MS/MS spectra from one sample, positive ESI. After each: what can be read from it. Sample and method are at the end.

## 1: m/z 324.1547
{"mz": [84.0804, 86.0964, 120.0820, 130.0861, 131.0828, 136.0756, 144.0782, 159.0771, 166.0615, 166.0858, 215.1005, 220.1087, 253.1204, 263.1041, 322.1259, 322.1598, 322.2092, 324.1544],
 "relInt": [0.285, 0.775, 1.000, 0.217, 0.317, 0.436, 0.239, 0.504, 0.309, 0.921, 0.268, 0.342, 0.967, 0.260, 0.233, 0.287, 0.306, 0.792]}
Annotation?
Best ion formula, uncertain: C15H22N3O5+. Confidence 0.57. tR 1.5 min.
Peak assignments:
- m/z 324.1544 C15H22N3O5+ (precursor)
- m/z 263.1041 C13H15N2O4+ loss of C2H7NO
- m/z 253.1204 C15H15N3O+•
- m/z 220.1087 C11H14N3O2+
- m/z 166.0858 C9H12NO2+
- m/z 166.0615 C7H8N3O2+
- m/z 159.0771 C6H11N2O3+
- m/z 136.0756 C8H10NO+
- m/z 130.0861 C6H12NO2+
- m/z 86.0964 C5H12N+
- m/z 84.0804 C5H10N+
Chance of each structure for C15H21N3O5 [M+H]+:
- 21% Ala-Ser-Phe, CC(N)C(=O)NC(CO)C(=O)NC(Cc1ccccc1)C(=O)O
- 7% Ser-Ala-Phe, CC(NC(=O)C(N)CO)C(=O)NC(Cc1ccccc1)C(=O)O
- 5% Thr-Gly-Phe, CC(O)C(N)C(=O)NCC(=O)NC(Cc1ccccc1)C(=O)O
- 4% Gly-Thr-Phe, CC(O)C(NC(=O)CN)C(=O)NC(Cc1ccccc1)C(=O)O
- 63% something else

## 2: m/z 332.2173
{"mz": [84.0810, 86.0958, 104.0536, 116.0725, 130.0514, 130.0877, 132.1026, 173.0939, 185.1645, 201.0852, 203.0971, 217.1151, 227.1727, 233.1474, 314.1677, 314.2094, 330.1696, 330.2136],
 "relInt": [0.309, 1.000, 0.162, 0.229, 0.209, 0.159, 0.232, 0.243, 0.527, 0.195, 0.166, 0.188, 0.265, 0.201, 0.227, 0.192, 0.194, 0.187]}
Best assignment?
Best ion formula, uncertain: C15H30N3O5+. tR 1.5 min.

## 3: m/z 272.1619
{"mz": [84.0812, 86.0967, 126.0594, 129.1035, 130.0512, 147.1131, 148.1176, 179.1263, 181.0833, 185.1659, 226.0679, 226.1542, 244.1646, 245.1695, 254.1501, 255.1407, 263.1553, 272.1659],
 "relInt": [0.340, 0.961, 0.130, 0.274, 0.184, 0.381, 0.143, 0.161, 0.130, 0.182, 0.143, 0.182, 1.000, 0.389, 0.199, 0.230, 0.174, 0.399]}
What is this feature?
Small ions: 147.1131 C6H15N2O2+, 86.0967 C5H12N+, 84.0812 C5H10N+. No formula scored well. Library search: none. tR 1.5 min.

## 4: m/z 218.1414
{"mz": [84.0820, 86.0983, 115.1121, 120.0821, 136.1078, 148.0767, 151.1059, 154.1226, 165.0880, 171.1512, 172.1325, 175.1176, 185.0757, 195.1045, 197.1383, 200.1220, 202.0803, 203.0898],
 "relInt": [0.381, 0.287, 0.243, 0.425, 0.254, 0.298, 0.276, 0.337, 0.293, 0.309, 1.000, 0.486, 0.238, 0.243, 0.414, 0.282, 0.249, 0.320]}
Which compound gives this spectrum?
Neutral losses: C5H8O4 to 86.0983. No formula scored well. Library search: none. tR 1.6 min.

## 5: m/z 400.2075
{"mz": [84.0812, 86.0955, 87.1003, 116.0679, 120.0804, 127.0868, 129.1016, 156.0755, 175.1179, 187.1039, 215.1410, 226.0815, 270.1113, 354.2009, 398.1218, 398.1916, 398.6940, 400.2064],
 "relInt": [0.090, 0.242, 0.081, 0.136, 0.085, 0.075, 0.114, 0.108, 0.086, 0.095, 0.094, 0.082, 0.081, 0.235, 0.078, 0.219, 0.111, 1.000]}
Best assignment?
Small ions: 127.0868 C6H11N2O+, 120.0804 C8H10N+, 84.0812 C5H10N+. No formula scored well. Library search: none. tR 1.8 min.

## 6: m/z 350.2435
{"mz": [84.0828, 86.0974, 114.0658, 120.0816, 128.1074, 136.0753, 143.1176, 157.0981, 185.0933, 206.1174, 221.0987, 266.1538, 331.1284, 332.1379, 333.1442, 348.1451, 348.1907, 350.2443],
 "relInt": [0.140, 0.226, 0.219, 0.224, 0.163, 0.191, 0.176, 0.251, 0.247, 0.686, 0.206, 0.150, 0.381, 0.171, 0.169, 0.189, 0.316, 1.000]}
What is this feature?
Small ions: 128.1074 C7H14NO+, 120.0816 C8H10N+, 114.0658 C4H8N3O+. No formula scored well. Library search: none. tR 1.8 min.

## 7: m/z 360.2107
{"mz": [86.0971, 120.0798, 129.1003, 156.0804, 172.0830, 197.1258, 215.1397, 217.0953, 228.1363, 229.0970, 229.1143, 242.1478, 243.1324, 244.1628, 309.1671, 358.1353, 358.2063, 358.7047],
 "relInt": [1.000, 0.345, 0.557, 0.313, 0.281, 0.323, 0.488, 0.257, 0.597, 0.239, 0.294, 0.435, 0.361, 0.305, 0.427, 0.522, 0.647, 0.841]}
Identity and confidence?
Small ions: 156.0804 C11H10N+, 86.0971 C5H12N+. No formula scored well. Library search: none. tR 1.8 min.

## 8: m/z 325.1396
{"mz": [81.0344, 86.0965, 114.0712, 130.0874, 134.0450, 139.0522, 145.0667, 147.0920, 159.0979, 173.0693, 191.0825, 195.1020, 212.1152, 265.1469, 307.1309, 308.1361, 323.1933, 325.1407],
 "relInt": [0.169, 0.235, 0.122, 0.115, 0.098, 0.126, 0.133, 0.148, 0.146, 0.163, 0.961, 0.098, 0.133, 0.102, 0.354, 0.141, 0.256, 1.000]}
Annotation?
C15H21N2O6+; most likely C15H20N2O6 as [M+H]+. No structure assigned. Confidence 0.76. tR 2.0 min.
Peak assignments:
- m/z 325.1407 C15H21N2O6+ (precursor)
- m/z 212.1152 C10H16N2O3+•
- m/z 195.1020 C11H15O3+
- m/z 191.0825 C10H11N2O2+
- m/z 147.0920 C9H11N2+
- m/z 134.0450 C4H8NO4+
- m/z 86.0965 C5H12N+
- m/z 81.0344 C5H5O+
Chance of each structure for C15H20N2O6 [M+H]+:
- 35% Quinoxalinedione + 2Methyl +, Cc1cc2[nH]c(=O)c(=O)n(CC(O)C(O)C(O)CO)c2cc1C
- 9% Cc1cc2[nH]c(=O)c(=O)n(C(O)C(O)C(O)CCO)c2cc1C (in silico)
- 56% something else

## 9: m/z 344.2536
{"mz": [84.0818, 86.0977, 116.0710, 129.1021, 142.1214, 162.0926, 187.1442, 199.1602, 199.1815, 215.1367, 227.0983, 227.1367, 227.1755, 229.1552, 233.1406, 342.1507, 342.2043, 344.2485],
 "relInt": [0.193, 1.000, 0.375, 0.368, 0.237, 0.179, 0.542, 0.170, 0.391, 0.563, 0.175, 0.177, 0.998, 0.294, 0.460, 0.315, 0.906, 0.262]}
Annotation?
Ion formula C17H34N3O4+; adduct and structure open. This scan alone may not settle the call. tR 2.1 min.

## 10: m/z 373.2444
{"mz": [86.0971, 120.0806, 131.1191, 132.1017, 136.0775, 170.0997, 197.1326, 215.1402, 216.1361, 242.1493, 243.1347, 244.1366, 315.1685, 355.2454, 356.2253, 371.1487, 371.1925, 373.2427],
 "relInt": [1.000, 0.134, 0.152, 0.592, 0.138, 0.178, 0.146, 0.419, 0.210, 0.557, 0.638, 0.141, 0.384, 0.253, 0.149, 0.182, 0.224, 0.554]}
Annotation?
Best ion formula, uncertain: C17H33N4O5+. Confidence 0.63. tR 2.1 min.
Peak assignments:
- m/z 373.2427 C17H33N4O5+ (precursor)
- m/z 243.1347 C11H19N2O4+
- m/z 242.1493 C11H20N3O3+
- m/z 215.1402 C10H19N2O3+
- m/z 197.1326 C15H17+
- m/z 132.1017 C6H14NO2+
- m/z 120.0806 C8H10N+
- m/z 86.0971 C5H12N+
Chance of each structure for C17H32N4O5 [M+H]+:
- 13% Leu-Gln-Ile, CCC(C)C(NC(=O)C(CCC(N)=O)NC(=O)C(N)CC(C)C)C(=O)O
- 10% Leu-Gln-Leu, CC(C)CC(N)C(=O)NC(CCC(N)=O)C(=O)NC(CC(C)C)C(=O)O
- 5% Ile-Gln-Ile, CCC(C)C(N)C(=O)NC(CCC(N)=O)C(=O)NC(C(=O)O)C(C)CC
- 72% something else

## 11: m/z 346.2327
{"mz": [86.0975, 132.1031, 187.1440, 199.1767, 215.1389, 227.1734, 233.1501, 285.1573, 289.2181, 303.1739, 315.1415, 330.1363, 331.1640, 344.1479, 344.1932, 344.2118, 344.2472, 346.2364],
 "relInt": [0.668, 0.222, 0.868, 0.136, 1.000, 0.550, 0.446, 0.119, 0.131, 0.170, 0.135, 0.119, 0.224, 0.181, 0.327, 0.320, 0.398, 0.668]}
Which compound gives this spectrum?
No formula scored well. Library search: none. tR 2.1 min.

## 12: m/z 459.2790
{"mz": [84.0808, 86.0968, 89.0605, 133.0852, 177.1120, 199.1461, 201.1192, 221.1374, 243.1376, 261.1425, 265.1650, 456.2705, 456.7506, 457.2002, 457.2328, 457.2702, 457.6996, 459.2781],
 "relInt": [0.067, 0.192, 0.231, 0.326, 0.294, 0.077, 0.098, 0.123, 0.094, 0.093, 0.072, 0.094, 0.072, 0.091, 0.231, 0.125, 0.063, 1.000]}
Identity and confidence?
Small ions: 89.0605 C4H9O2+, 86.0968 C5H12N+, 84.0808 C5H10N+. No formula scored well. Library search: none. tR 2.2 min.

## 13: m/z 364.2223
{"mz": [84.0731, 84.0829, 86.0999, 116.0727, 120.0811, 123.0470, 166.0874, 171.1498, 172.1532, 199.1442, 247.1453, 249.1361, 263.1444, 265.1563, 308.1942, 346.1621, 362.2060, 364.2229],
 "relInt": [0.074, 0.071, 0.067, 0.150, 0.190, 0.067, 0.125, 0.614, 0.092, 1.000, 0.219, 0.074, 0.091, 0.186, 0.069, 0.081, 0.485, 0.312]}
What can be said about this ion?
C19H30N3O4+; most likely C19H29N3O4 as [M+H]+. No structure assigned. Confidence 0.78. tR 2.2 min.
Peak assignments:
- m/z 364.2229 C19H30N3O4+ (precursor)
- m/z 265.1563 C17H19N3+•
- m/z 247.1453 C14H19N2O2+
- m/z 199.1442 C10H19N2O2+
- m/z 171.1498 C9H19N2O+
- m/z 166.0874 C9H12NO2+
- m/z 120.0811 C8H10N+
Chance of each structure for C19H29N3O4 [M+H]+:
- 14% Val-Val-Phe, CC(C)C(N)C(=O)NC(C(=O)NC(Cc1ccccc1)C(=O)O)C(C)C
- 3% CC(=O)NC(CCCCN(C)C)C(=O)NC(Cc1ccccc1)C(=O)O (in silico)
- 83% something else

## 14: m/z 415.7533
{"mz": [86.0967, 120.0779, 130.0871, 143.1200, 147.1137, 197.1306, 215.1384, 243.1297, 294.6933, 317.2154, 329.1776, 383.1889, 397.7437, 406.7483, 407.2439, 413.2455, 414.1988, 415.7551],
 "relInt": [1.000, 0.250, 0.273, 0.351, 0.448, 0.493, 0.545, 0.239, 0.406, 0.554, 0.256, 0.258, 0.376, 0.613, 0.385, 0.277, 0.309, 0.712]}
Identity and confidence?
Neutral losses: H2O to 397.7437. Small ions: 130.0871 C6H12NO2+, 86.0967 C5H12N+. No formula scored well. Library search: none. tR 2.2 min.

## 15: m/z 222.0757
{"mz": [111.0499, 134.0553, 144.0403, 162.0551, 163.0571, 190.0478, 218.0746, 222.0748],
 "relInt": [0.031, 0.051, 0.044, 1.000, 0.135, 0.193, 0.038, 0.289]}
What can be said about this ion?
Ion formula C11H12NO4+; adduct and structure open. This scan alone may not settle the call. Confidence 0.97. tR 2.2 min.
Peak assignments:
- m/z 222.0748 C11H12NO4+ (precursor)
- m/z 162.0551 C9H8NO2+ loss of C2H4O2

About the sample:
Species: Mus musculus
Acquired on: maXis
Preparation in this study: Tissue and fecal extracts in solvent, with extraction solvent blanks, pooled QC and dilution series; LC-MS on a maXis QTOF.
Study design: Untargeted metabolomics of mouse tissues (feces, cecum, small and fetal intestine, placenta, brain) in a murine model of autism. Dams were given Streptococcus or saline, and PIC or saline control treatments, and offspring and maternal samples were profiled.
Material: cecum
Treatment: Streptococcus with saline
Project: CalTech murine model autism study
